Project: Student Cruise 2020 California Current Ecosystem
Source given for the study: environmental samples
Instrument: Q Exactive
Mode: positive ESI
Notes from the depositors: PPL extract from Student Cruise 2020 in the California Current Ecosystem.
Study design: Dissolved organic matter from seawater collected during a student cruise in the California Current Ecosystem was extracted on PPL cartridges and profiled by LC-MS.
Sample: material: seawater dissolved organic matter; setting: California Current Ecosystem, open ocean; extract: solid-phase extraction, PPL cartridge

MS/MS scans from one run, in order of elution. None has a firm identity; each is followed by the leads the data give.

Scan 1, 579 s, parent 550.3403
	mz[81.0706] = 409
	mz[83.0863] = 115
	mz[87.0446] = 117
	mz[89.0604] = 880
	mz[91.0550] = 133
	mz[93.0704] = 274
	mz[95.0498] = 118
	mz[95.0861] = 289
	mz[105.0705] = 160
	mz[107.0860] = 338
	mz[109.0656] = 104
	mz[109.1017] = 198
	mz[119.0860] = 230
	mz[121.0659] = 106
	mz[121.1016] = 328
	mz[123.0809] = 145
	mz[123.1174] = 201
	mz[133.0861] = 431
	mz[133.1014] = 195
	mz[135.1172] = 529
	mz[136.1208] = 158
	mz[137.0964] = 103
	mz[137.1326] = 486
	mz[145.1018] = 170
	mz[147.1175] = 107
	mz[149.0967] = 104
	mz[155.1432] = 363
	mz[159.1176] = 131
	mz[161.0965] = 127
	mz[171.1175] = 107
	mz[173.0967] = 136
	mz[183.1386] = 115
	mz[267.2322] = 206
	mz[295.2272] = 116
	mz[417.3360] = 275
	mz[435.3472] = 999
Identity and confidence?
Likely formula C27H48O8S ([M+NH4]+, ion C27H52NO8S+). This scan alone may not settle the call. (p = 0.83).
Peaks:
  m/z 81.0706 C6H9+
  m/z 83.0863 C6H11+
  m/z 87.0446 C4H7O2+
  m/z 91.0550 C7H7+
  m/z 93.0704 C7H9+
  m/z 95.0498 C6H7O+
  m/z 95.0861 C7H11+
  m/z 105.0705 C8H9+
  m/z 107.0860 C8H11+
  m/z 109.0656 C7H9O+
  m/z 109.1017 C8H13+
  m/z 119.0860 C9H11+
  m/z 121.0659 C8H9O+
  m/z 121.1016 C9H13+
  m/z 123.0809 C8H11O+
  m/z 123.1174 C9H15+
  m/z 133.1014 C10H13+
  m/z 135.1172 C10H15+
  m/z 137.0964 C9H13O+
  m/z 137.1326 C10H17+
  m/z 145.1018 C11H13+
  m/z 147.1175 C11H15+
  m/z 149.0967 C10H13O+
  m/z 155.1432 C10H19O+
  m/z 159.1176 C12H15+
  m/z 161.0965 C11H13O+
  m/z 171.1175 C13H15+
  m/z 173.0967 C12H13O+
  m/z 183.1386 C11H19O2+
  m/z 267.2322 C17H31O2+
  m/z 295.2272 C18H31O3+

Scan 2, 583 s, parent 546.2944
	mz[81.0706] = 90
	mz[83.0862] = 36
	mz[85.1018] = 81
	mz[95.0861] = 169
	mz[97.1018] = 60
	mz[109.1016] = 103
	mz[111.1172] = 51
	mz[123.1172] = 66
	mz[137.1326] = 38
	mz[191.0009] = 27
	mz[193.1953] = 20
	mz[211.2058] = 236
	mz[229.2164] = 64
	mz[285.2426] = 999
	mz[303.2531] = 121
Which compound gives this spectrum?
A weak lead: SQMG 14:0, C23H44O11S, [M+NH4]+. (p = 0.67).
Peaks:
  m/z 81.0706 C6H9+
  m/z 85.1018 C6H13+
  m/z 95.0861 C7H11+
  m/z 97.1018 C7H13+
  m/z 109.1016 C8H13+
  m/z 111.1172 C8H15+
  m/z 123.1172 C9H15+
  m/z 211.2058 C14H27O+
  m/z 229.2164 C14H29O2+
  m/z 285.2426 C17H33O3+
  m/z 303.2531 C17H35O4+

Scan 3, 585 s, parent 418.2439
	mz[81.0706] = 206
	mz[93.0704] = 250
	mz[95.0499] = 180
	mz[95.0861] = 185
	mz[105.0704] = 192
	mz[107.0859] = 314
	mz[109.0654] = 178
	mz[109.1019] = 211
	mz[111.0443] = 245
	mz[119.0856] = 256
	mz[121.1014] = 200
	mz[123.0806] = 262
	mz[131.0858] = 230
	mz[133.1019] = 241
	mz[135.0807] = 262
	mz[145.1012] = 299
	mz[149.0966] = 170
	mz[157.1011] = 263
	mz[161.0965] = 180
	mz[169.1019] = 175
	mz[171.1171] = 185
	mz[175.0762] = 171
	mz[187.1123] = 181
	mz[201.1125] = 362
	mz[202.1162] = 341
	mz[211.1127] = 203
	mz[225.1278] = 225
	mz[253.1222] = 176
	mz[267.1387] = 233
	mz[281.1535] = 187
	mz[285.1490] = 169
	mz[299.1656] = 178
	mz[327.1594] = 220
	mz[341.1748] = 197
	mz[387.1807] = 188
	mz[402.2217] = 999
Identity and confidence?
The ion is C20H36NO8+. This scan alone may not settle the call. (p = 0.98).
Peaks:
  m/z 81.0706 C6H9+
  m/z 93.0704 C7H9+
  m/z 95.0499 C6H7O+
  m/z 95.0861 C7H11+
  m/z 105.0704 C8H9+
  m/z 107.0859 C8H11+
  m/z 109.0654 C7H9O+
  m/z 109.1019 C8H13+
  m/z 111.0443 C6H7O2+
  m/z 119.0856 C9H11+
  m/z 121.1014 C9H13+
  m/z 123.0806 C8H11O+
  m/z 131.0858 C10H11+
  m/z 133.1019 C10H13+
  m/z 135.0807 C9H11O+
  m/z 145.1012 C11H13+
  m/z 149.0966 C10H13O+
  m/z 157.1011 C12H13+
  m/z 161.0965 C11H13O+
  m/z 169.1019 C13H13+
  m/z 171.1171 C13H15+
  m/z 175.0762 C11H11O2+
  m/z 187.1123 C13H15O+
  m/z 201.1125 C10H17O4+
  m/z 211.1127 C15H15O+
  m/z 225.1278 C16H17O+
  m/z 285.1490 C18H21O3+
  m/z 299.1656 C19H23O3+

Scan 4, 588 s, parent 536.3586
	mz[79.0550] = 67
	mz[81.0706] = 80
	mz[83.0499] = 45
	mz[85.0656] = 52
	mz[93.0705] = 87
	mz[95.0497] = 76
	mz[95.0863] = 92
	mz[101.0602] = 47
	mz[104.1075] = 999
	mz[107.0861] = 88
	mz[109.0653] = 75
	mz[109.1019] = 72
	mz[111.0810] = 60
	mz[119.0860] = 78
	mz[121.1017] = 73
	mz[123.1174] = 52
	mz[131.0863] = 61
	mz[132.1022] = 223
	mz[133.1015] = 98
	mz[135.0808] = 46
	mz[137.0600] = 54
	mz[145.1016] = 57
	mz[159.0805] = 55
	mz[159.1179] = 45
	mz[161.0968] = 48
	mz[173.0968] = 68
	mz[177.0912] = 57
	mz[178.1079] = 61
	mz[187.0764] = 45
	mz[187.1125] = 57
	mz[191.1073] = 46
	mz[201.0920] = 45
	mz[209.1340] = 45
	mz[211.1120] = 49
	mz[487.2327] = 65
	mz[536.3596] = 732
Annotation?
[M+H]+ of C30H49NO7; probably LDGCC 20:5, CCC=CCC=CCC=CCC=CCC=CCCCC(=O)OCC(O)COC(OCC[N+](C)(C)C)C(=O)[O-] or a near isomer. (p = 0.73).
Chance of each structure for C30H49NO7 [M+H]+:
  LDGCC 20:5, CCC=CCC=CCC=CCC=CCC=CCCCC(=O)OCC(O)COC(OCC[N+](C)(C)C)C(=O)[O-] (22%)
  not listed (78%)
Peaks:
  m/z 79.0550 C6H7+
  m/z 81.0706 C6H9+
  m/z 83.0499 C5H7O+
  m/z 85.0656 C5H9O+
  m/z 93.0705 C7H9+
  m/z 95.0497 C6H7O+
  m/z 95.0863 C7H11+
  m/z 101.0602 C5H9O2+
  m/z 104.1075 C5H14NO+
  m/z 107.0861 C8H11+
  m/z 109.0653 C7H9O+
  m/z 109.1019 C8H13+
  m/z 111.0810 C7H11O+
  m/z 119.0860 C9H11+
  m/z 121.1017 C9H13+
  m/z 123.1174 C9H15+
  m/z 131.0863 C10H11+
  m/z 132.1022 C6H14NO2+
  m/z 133.1015 C10H13+
  m/z 135.0808 C9H11O+
  m/z 137.0600 C8H9O2+
  m/z 145.1016 C11H13+
  m/z 159.0805 C11H11O+
  m/z 159.1179 C12H15+
  m/z 161.0968 C11H13O+
  m/z 173.0968 C12H13O+
  m/z 177.0912 C11H13O2+
  m/z 178.1079 C7H16NO4+
  m/z 187.0764 C12H11O2+
  m/z 187.1125 C13H15O+
  m/z 191.1073 C12H15O2+
  m/z 201.0920 C13H13O2+
  m/z 209.1340 C16H17+
  m/z 211.1120 C15H15O+
  m/z 536.3596 C30H50NO7+ (precursor)

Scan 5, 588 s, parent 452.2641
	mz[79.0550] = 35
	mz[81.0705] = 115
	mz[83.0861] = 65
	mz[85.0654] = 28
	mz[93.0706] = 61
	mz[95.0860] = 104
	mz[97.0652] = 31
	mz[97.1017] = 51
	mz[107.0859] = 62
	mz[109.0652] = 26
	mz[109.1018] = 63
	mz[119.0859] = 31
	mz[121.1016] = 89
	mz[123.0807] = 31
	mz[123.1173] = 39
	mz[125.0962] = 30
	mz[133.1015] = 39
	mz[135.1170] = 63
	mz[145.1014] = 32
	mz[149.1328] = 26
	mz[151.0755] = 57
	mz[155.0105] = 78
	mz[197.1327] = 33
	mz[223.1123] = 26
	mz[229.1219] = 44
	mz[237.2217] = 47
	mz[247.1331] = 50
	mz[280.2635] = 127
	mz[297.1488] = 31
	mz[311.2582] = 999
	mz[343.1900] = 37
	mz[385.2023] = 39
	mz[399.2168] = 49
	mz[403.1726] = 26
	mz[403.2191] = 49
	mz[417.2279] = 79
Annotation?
Best ion formula, uncertain: C24H38NO7+. This scan alone may not settle the call. (p = 0.89).
Peaks:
  m/z 81.0705 C6H9+
  m/z 83.0861 C6H11+
  m/z 93.0706 C7H9+
  m/z 95.0860 C7H11+
  m/z 97.1017 C7H13+
  m/z 107.0859 C8H11+
  m/z 109.1018 C8H13+
  m/z 121.1016 C9H13+
  m/z 135.1170 C10H15+
  m/z 151.0755 C9H11O2+
  m/z 237.2217 C16H29O+
  m/z 247.1331 C15H19O3+
  m/z 280.2635 C18H34NO+
  m/z 311.2582 C19H35O3+
  m/z 399.2168 C24H31O5+ loss of 2 H2O + NH3
  m/z 417.2279 C24H33O6+ loss of H2O + NH3

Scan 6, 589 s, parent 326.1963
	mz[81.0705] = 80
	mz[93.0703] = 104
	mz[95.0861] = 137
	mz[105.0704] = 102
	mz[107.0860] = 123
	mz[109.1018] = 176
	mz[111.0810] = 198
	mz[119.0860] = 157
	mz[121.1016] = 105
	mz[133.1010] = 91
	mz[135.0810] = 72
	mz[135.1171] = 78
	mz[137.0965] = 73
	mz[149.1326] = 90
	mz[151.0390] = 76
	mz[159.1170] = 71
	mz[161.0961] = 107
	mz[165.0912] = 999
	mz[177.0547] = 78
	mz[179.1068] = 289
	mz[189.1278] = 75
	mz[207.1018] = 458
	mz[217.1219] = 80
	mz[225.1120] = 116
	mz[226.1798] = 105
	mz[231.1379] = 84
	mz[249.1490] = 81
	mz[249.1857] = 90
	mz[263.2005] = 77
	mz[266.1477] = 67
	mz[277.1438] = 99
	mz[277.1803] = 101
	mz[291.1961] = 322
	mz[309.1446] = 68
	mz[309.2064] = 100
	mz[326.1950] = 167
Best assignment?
Likely formula C17H24O5 ([M+NH4]+, ion C17H28NO5+). (p = 0.86).
Peaks:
  m/z 81.0705 C6H9+
  m/z 93.0703 C7H9+
  m/z 95.0861 C7H11+
  m/z 105.0704 C8H9+
  m/z 107.0860 C8H11+
  m/z 109.1018 C8H13+
  m/z 111.0810 C7H11O+
  m/z 119.0860 C9H11+
  m/z 121.1016 C9H13+
  m/z 133.1010 C10H13+
  m/z 135.0810 C9H11O+
  m/z 135.1171 C10H15+
  m/z 137.0965 C9H13O+
  m/z 149.1326 C11H17+
  m/z 151.0390 C8H7O3+
  m/z 159.1170 C12H15+
  m/z 161.0961 C11H13O+
  m/z 165.0912 C10H13O2+
  m/z 177.0547 C10H9O3+
  m/z 179.1068 C11H15O2+
  m/z 189.1278 C13H17O+
  m/z 207.1018 C12H15O3+
  m/z 225.1120 C12H17O4+
  m/z 231.1379 C15H19O2+ loss of C2H9NO3
  m/z 249.1490 C15H21O3+ loss of C2H7NO2
  m/z 249.1857 C16H25O2+ loss of CH3NO3
  m/z 277.1438 C16H21O4+ loss of CH7NO
  m/z 326.1950 C17H28NO5+ (precursor)

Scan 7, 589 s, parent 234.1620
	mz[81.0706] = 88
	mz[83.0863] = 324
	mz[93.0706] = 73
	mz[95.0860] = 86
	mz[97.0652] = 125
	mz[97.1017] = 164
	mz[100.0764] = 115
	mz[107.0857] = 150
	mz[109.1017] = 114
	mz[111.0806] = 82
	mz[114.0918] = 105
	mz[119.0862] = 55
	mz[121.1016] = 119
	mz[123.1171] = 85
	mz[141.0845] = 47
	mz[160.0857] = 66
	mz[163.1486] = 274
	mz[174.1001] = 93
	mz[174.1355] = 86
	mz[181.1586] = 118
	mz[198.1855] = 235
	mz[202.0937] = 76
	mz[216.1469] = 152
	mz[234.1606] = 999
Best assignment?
Precursor loses HCl to 198.1855. Fragments with one fitting formula: 163.1486 C12H19+, 123.1171 C9H15+, 121.1016 C9H13+, 119.0862 C9H11+, 114.0918 C6H12NO+, 111.0806 C7H11O+, 109.1017 C8H13+, 107.0857 C8H11+, 100.0764 C5H10NO+, 97.1017 C7H13+, 97.0652 C6H9O+, 95.0860 C7H11+, 93.0706 C7H9+, 83.0863 C6H11+, 81.0706 C6H9+.

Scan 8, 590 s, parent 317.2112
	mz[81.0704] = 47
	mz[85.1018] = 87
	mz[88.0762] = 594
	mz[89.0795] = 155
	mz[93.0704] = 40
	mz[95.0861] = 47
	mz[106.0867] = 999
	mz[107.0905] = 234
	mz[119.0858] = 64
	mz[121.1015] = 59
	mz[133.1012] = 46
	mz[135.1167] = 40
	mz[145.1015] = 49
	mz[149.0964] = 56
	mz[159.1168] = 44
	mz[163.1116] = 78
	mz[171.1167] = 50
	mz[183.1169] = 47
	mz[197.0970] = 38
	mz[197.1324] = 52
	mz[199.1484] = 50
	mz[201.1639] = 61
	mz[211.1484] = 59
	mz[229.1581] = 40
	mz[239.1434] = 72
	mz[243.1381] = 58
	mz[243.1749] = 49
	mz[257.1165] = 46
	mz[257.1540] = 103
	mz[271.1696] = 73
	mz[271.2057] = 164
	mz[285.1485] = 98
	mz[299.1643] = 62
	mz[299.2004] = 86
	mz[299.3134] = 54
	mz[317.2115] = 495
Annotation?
The ion is C20H29O3+.

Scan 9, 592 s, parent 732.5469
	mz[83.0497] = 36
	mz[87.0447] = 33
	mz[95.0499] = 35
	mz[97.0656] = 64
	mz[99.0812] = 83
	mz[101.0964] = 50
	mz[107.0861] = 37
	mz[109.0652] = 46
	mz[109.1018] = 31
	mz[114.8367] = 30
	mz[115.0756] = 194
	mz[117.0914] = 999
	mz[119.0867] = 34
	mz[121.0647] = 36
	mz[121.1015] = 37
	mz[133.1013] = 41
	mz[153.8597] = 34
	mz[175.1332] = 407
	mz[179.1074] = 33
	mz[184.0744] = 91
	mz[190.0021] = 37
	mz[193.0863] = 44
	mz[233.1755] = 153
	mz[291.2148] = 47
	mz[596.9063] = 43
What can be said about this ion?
Likely PPG (12), CC(O)COC(C)COC(C)COC(C)COC(C)COC(C)COC(C)COC(C)COC(C)COC(C)COC(C)COC(C)CO (C36H74O13, [M+NH4]+). (p = 0.87).
Chance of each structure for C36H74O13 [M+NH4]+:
  PPG (12), CC(O)COC(C)COC(C)COC(C)COC(C)COC(C)COC(C)COC(C)COC(C)COC(C)COC(C)COC(C)CO (87%)
  not listed (13%)
Peaks:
  m/z 97.0656 C6H9O+
  m/z 99.0812 C6H11O+
  m/z 101.0964 C6H13O+
  m/z 109.0652 C7H9O+
  m/z 115.0756 C6H11O2+
  m/z 117.0914 C6H13O2+
  m/z 133.1013 C10H13+
  m/z 175.1332 C9H19O3+
  m/z 193.0863 C11H13O3+
  m/z 233.1755 C12H25O4+

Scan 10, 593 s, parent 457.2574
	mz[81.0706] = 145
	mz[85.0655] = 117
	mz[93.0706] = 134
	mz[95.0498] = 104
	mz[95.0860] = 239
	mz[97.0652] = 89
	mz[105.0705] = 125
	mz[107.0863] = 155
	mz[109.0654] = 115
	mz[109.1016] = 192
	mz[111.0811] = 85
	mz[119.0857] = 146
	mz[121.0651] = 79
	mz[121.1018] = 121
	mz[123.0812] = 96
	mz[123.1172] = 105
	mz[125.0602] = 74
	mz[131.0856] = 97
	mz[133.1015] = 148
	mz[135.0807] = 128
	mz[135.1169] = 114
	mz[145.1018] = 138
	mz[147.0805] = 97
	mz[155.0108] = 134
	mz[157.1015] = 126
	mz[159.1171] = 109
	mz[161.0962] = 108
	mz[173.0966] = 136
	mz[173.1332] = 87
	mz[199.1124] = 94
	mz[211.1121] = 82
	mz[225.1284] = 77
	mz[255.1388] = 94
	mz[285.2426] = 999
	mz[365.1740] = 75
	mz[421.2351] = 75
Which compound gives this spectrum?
A weak lead: LPG 14:0, C20H41O9P, [M+H]+. (p = 0.53).
Peaks:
  m/z 81.0706 C6H9+
  m/z 85.0655 C5H9O+
  m/z 93.0706 C7H9+
  m/z 95.0498 C6H7O+
  m/z 95.0860 C7H11+
  m/z 97.0652 C6H9O+
  m/z 105.0705 C8H9+
  m/z 107.0863 C8H11+
  m/z 109.0654 C7H9O+
  m/z 109.1016 C8H13+
  m/z 111.0811 C7H11O+
  m/z 119.0857 C9H11+
  m/z 121.0651 C8H9O+
  m/z 121.1018 C9H13+
  m/z 123.0812 C8H11O+
  m/z 123.1172 C9H15+
  m/z 125.0602 C7H9O2+
  m/z 131.0856 C10H11+
  m/z 133.1015 C10H13+
  m/z 135.0807 C9H11O+
  m/z 135.1169 C10H15+
  m/z 145.1018 C11H13+
  m/z 147.0805 C10H11O+
  m/z 155.0108 C3H8O5P+
  m/z 157.1015 C12H13+
  m/z 159.1171 C12H15+
  m/z 161.0962 C11H13O+
  m/z 173.0966 C12H13O+
  m/z 173.1332 C13H17+
  m/z 199.1124 C14H15O+
  m/z 211.1121 C15H15O+
  m/z 225.1284 C16H17O+
  m/z 285.2426 C17H33O3+
  m/z 421.2351 C20H38O7P+ loss of 2 H2O

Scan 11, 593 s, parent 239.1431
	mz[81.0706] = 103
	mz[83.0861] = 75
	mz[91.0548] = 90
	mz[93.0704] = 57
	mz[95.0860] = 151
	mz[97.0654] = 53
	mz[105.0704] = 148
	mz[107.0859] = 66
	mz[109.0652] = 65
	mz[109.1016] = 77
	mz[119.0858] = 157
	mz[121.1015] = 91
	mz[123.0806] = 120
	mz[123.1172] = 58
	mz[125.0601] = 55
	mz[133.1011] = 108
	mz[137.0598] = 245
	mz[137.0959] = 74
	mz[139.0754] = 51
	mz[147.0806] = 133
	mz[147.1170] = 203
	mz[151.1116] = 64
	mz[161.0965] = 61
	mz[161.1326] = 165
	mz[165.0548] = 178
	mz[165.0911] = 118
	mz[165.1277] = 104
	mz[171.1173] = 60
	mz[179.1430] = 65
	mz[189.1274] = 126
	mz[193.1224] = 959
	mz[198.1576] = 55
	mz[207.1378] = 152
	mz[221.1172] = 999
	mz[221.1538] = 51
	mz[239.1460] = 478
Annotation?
Best ion formula, uncertain: C17H19O+. This scan alone may not settle the call. Some main peaks are unassigned, so the spectrum may be mixed.

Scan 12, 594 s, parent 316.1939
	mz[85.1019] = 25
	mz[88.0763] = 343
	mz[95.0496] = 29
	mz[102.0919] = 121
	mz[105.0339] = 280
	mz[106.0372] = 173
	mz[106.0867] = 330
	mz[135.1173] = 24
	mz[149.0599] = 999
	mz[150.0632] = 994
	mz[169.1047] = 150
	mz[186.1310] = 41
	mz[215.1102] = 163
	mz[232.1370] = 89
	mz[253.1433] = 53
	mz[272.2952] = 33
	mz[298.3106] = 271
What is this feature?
Likely formula C16H29NO3S ([M+H]+, ion C16H30NO3S+). This scan alone may not settle the call. (p = 0.86).
Peaks:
  m/z 88.0763 C4H10NO+
  m/z 102.0919 C5H12NO+
  m/z 105.0339 C7H5O+
  m/z 106.0867 C4H12NO2+
  m/z 149.0599 C9H9O2+
  m/z 169.1047 C10H17S+
  m/z 186.1310 C10H20NS+
  m/z 215.1102 C11H19O2S+
  m/z 232.1370 C11H22NO2S+ loss of C5H8O

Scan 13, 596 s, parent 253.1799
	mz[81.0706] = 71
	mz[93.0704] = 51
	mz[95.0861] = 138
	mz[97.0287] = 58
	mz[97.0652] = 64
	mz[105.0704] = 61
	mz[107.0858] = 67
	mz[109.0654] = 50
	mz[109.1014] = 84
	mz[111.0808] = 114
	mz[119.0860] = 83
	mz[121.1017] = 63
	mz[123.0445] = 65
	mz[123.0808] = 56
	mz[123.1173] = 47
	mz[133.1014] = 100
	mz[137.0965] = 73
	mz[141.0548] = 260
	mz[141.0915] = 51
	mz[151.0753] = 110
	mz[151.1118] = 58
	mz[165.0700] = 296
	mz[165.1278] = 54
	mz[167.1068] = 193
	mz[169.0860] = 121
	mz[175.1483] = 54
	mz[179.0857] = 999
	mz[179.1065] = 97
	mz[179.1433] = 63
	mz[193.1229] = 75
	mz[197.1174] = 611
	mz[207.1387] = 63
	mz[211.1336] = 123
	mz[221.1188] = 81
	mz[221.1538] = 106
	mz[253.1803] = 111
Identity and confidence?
Likely formula C15H24O3 ([M+H]+, ion C15H25O3+). (p = 0.86).
Peaks:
  m/z 81.0706 C6H9+
  m/z 93.0704 C7H9+
  m/z 95.0861 C7H11+
  m/z 97.0287 C5H5O2+
  m/z 97.0652 C6H9O+
  m/z 105.0704 C8H9+
  m/z 107.0858 C8H11+
  m/z 109.0654 C7H9O+
  m/z 109.1014 C8H13+
  m/z 111.0808 C7H11O+
  m/z 119.0860 C9H11+
  m/z 121.1017 C9H13+
  m/z 123.0445 C7H7O2+
  m/z 123.0808 C8H11O+
  m/z 123.1173 C9H15+
  m/z 133.1014 C10H13+
  m/z 137.0965 C9H13O+
  m/z 141.0548 C7H9O3+
  m/z 141.0915 C8H13O2+
  m/z 151.0753 C9H11O2+
  m/z 151.1118 C10H15O+
  m/z 165.1278 C11H17O+ loss of C4H8O2
  m/z 167.1068 C10H15O2+ loss of C5H10O
  m/z 169.0860 C9H13O3+ loss of C6H12
  m/z 175.1483 C13H19+ loss of C2H6O3
  m/z 179.1065 C11H15O2+ loss of C4H10O
  m/z 179.1433 C12H19O+ loss of C3H6O2
  m/z 193.1229 C12H17O2+ loss of C3H8O
  m/z 197.1174 C11H17O3+ loss of C4H8
  m/z 207.1387 C13H19O2+ loss of C2H6O
  m/z 211.1336 C12H19O3+ loss of C3H6
  m/z 221.1538 C14H21O2+ loss of CH4O
  m/z 253.1803 C15H25O3+ (precursor)

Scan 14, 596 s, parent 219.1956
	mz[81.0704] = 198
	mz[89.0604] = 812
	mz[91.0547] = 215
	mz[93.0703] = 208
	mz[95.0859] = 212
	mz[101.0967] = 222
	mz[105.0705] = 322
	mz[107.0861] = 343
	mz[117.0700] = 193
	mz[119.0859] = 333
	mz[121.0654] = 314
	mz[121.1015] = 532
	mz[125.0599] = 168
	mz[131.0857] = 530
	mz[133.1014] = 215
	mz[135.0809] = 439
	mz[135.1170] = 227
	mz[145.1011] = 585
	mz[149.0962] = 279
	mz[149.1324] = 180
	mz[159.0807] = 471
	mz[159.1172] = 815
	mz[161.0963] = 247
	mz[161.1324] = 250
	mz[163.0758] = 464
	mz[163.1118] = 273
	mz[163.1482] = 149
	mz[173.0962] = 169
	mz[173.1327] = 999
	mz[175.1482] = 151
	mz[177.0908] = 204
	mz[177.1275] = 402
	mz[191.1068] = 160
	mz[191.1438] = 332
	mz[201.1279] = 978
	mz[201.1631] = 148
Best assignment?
Best ion formula, uncertain: C12H27O3+. The call may need more than this one scan.

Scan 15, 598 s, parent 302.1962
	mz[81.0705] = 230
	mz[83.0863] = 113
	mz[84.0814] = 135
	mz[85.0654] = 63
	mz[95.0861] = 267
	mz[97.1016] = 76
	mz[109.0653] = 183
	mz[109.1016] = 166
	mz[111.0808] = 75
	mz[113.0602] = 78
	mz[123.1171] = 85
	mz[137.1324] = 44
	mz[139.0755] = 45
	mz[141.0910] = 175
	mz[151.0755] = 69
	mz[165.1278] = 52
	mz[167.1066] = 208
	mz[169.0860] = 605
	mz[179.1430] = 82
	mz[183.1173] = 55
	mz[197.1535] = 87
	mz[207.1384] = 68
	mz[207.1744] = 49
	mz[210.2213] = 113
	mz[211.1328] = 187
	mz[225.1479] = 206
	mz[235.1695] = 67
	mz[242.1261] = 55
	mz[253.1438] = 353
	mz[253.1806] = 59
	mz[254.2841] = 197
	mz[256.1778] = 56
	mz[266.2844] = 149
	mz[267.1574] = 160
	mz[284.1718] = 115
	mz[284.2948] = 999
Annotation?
Likely formula C15H24O5 ([M+NH4]+, ion C15H28NO5+). (p = 0.95).
Peaks:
  m/z 81.0705 C6H9+
  m/z 83.0863 C6H11+
  m/z 85.0654 C5H9O+
  m/z 95.0861 C7H11+
  m/z 97.1016 C7H13+
  m/z 109.0653 C7H9O+
  m/z 109.1016 C8H13+
  m/z 111.0808 C7H11O+
  m/z 113.0602 C6H9O2+
  m/z 123.1171 C9H15+
  m/z 137.1324 C10H17+
  m/z 139.0755 C8H11O2+
  m/z 141.0910 C8H13O2+
  m/z 151.0755 C9H11O2+
  m/z 165.1278 C11H17O+
  m/z 167.1066 C10H15O2+
  m/z 169.0860 C9H13O3+
  m/z 179.1430 C12H19O+
  m/z 183.1173 C14H15+
  m/z 197.1535 C12H21O2+
  m/z 207.1384 C13H19O2+ loss of C2H9NO3
  m/z 207.1744 C14H23O+ loss of CH5NO4
  m/z 211.1328 C12H19O3+ loss of C3H9NO2
  m/z 253.1438 C14H21O4+ loss of CH7NO

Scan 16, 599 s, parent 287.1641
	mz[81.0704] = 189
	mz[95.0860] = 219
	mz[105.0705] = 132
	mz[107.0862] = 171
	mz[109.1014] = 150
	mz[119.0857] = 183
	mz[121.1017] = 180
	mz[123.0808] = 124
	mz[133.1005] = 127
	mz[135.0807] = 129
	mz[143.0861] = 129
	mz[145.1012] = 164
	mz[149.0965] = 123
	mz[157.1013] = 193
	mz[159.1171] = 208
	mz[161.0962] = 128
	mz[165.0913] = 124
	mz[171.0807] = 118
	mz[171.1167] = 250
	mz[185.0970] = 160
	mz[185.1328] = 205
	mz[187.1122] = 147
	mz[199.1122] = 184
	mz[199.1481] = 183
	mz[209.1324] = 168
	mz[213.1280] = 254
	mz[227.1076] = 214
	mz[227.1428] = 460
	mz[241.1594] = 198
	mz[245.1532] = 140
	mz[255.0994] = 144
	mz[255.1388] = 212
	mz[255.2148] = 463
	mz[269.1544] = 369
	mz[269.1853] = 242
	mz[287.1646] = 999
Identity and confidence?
The ion is C18H23O3+. (p = 1.00).
Peaks:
  m/z 81.0704 C6H9+
  m/z 95.0860 C7H11+
  m/z 105.0705 C8H9+
  m/z 107.0862 C8H11+
  m/z 109.1014 C8H13+
  m/z 119.0857 C9H11+
  m/z 121.1017 C9H13+
  m/z 123.0808 C8H11O+
  m/z 135.0807 C9H11O+
  m/z 143.0861 C11H11+
  m/z 145.1012 C11H13+
  m/z 149.0965 C10H13O+
  m/z 157.1013 C12H13+
  m/z 159.1171 C12H15+
  m/z 161.0962 C11H13O+
  m/z 165.0913 C10H13O2+
  m/z 171.0807 C12H11O+
  m/z 171.1167 C13H15+
  m/z 185.0970 C13H13O+
  m/z 185.1328 C14H17+
  m/z 187.1122 C13H15O+
  m/z 199.1122 C14H15O+ loss of C4H8O2
  m/z 199.1481 C15H19+ loss of C3H4O3
  m/z 209.1324 C16H17+ loss of C2H6O3
  m/z 213.1280 C15H17O+ loss of C3H6O2
  m/z 227.1076 C15H15O2+ loss of C3H8O
  m/z 241.1594 C17H21O+ loss of CH2O2
  m/z 255.1388 C17H19O2+ loss of CH4O
  m/z 269.1544 C18H21O2+ loss of H2O
  m/z 287.1646 C18H23O3+ (precursor)
